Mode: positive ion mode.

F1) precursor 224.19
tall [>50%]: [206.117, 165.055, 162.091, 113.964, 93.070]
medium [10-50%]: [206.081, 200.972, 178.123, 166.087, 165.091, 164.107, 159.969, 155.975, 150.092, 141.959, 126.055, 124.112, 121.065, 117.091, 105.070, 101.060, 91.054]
No confident formula. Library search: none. RT = 3.0 min

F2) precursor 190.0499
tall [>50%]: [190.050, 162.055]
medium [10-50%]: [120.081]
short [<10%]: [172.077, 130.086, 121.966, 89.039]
No confident formula. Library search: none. RT = 3.1 min

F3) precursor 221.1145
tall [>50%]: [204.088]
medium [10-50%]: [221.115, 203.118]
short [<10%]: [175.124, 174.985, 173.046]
No confident formula. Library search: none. RT = 3.1 min

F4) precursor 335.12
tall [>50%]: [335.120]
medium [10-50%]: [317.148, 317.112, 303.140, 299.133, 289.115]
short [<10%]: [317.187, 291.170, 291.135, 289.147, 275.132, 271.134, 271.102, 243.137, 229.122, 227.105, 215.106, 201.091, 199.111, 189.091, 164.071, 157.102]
Likely calcium adduct ion: CaC16H24N2OCl+. Confidence 0.52. RT = 3.1 min

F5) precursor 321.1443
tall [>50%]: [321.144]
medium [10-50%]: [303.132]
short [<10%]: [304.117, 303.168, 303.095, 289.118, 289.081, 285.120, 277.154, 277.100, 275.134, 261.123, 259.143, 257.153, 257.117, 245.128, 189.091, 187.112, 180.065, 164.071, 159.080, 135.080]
Low-mass fragments fit 135.080 C9H11O+. No confident formula. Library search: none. RT = 3.2 min

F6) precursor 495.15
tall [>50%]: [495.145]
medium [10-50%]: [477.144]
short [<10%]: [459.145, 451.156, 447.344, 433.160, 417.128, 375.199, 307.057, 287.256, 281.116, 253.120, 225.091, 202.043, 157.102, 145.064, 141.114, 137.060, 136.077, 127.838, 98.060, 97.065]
Low-mass fragments fit 141.114 C6H13N4+, 137.060 C8H9O2+, 97.065 C6H9O+. No confident formula. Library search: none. RT = 3.3 min

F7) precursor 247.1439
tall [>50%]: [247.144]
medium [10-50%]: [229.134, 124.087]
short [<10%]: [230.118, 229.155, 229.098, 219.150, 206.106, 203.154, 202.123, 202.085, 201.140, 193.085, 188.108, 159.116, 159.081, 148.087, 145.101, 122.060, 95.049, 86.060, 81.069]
Low-mass fragments fit 124.087 C6H10N3+. No confident formula. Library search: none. RT = 3.4 min

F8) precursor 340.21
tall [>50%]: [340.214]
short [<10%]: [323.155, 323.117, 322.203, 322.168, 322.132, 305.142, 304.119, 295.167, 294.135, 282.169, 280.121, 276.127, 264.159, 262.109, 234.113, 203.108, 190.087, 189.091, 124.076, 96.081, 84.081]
Low-mass fragments fit 124.076 C7H10NO+, 96.081 C6H10N+, 84.081 C5H10N+. No confident formula. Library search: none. RT = 3.5 min

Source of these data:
Source given for the study: environmental samples
MS platform: Q Exactive
This injection: extract: PPL solid phase extraction; material: coral reef seawater dissolved organic matter; setting: coral reef
Study: Coral Reef DOM - HRAMP
